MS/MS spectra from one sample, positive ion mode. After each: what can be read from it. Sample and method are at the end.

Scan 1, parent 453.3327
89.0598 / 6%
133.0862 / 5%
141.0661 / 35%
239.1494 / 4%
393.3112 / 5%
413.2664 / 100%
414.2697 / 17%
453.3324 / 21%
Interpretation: Best ion formula, uncertain: C25H45N2O5+. This ion alone may not settle the call. Some main peaks are unassigned, so the spectrum may be mixed. Retention time: 4.7 min.

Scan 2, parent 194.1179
58.0656 / 15% <C3H8N+>
73.0287 / 8% <C3H5O2+>
81.0700 / 3% <C6H9+>
89.0598 / 24%
93.0701 / 2% <C7H9+>
95.0856 / 3% <C7H11+ (C4H5NO2 lost)>
107.0856 / 5% <C8H11+ (C3H5NO2 lost)>
109.9588 / 2%
130.0172 / 7%
133.0862 / 5%
135.0443 / 47% <C8H7O2+ (C3H9N lost)>
135.1171 / 21% <C10H15+ (CHNO2 lost)>
136.0477 / 3%
137.0962 / 3% <C9H13O+ (C2H3NO lost)>
154.1228 / 16%
166.0865 / 7% <C9H12NO2+ (C2H4 lost)>
179.0946 / 5% <C10H13NO2+•>
194.1181 / 100% <C11H16NO2+ (precursor)>
Interpretation: Best ion formula, uncertain: C11H16NO2+. (p = 0.64). Retention time: 4.7 min.
Ranked candidates for C11H16NO2 [M]+: (3-carboxyphenyl)methyl-trimethylazanium, C[N+](C)(C)Cc1cccc(C(=O)O)c1, p=37%; (4-carboxyphenyl)methyl-trimethylazanium, C[N+](C)(C)Cc1ccc(C(=O)O)cc1, p=11%; other, p=52%

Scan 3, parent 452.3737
81.0701 / 26% <C6H9+>
89.0598 / 16%
95.0856 / 23% <C7H11+>
107.0858 / 17% <C8H11+>
109.1013 / 35% <C8H13+>
121.1015 / 15% <C9H13+>
123.1170 / 15% <C9H15+>
133.0863 / 17%
135.1171 / 15% <C10H15+>
145.1016 / 16% <C11H13+>
159.1169 / 27% <C12H15+>
161.1328 / 16% <C12H17+>
255.2109 / 18%
381.3153 / 29% <C27H41O+ (H9NO3 lost)>
399.3259 / 74% <C27H43O2+ (2 H2O + NH3 lost)>
400.3294 / 21%
417.3365 / 100% <C27H45O3+ (H2O + NH3 lost)>
418.3399 / 31%
Interpretation: Best ion formula, uncertain: C27H50NO4+. (p = 0.61). Retention time: 4.6 min.

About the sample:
Source: Homo sapiens
Acquired on: Q Exactive
Study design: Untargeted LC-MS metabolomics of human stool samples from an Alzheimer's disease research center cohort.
Material: stool
Project: U19 Stanford ADRC Samples
Keywords: metabolomics, stool samples
